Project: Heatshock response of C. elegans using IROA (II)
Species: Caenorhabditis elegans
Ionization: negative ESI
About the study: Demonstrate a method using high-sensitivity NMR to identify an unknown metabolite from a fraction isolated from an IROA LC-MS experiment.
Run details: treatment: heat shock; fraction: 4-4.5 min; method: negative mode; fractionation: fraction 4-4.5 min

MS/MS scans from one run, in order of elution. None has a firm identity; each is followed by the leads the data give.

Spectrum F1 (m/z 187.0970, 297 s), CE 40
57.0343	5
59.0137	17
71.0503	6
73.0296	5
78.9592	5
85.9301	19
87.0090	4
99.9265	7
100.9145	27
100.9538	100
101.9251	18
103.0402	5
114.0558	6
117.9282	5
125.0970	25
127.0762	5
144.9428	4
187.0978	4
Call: Ion formula C9H15O4-; adduct and structure open. Some main peaks are unassigned, so the spectrum may be mixed.

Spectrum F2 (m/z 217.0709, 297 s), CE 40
59.0135	13	C2H3O2-
71.0139	41	C3H3O2-
71.0503	13	C4H7O-
78.9592	14
83.0504	13	C5H7O-
87.0087	12	C3H3O3-
88.0406	100
89.0248	44	C3H5O3-
97.0666	12	C6H9O-
99.0459	14	C5H7O2-
111.0818	18	C7H11O-
116.0714	14
127.0762	85	C7H11O2-
146.0817	90
146.9609	12
154.9469	22
155.0713	38	C8H11O3-
215.0093	17
Call: Ion formula probably C9H13O6-. (p = 0.81)

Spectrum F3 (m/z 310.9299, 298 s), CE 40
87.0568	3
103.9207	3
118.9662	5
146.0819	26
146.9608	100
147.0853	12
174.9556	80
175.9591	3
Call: Likely inorganic or metal-containing ion. (p = 0.80)

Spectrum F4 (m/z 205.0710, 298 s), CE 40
57.9756	4
59.0137	5	C2H3O2-
72.9931	24	C2HO3-
85.9300	9
99.0820	23	C6H11O-
99.9264	16
101.0617	5	C5H9O2-
101.9253	6
115.0761	48	C6H11O2-
118.9238	22
118.9926	28
129.0554	71	C6H9O3-
130.8816	4
143.0708	54	C7H11O3-
158.9507	100
162.9824	31
186.1372	5
205.0709	32	C8H13O6- (precursor)
Call: Ion formula C8H13O6-; adduct and structure open. (p = 0.93)

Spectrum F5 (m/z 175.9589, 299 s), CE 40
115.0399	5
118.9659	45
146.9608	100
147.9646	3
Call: Likely inorganic or metal-containing ion. (p = 0.80)

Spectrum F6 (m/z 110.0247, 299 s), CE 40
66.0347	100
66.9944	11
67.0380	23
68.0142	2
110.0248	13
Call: Losses from the precursor: CO2 to 66.0347.

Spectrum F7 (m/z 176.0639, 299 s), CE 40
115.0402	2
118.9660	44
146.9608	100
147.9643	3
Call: Ion formula C7H11O5-; adduct and structure open. The selected precursor is its M+1 isotope peak. The spectrum may be mixed.

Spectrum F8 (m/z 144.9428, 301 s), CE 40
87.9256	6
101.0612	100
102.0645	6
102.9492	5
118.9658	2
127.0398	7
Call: Likely inorganic or metal-containing ion. A better scan would help confirm this. (p = 0.78) The spectrum may be mixed.
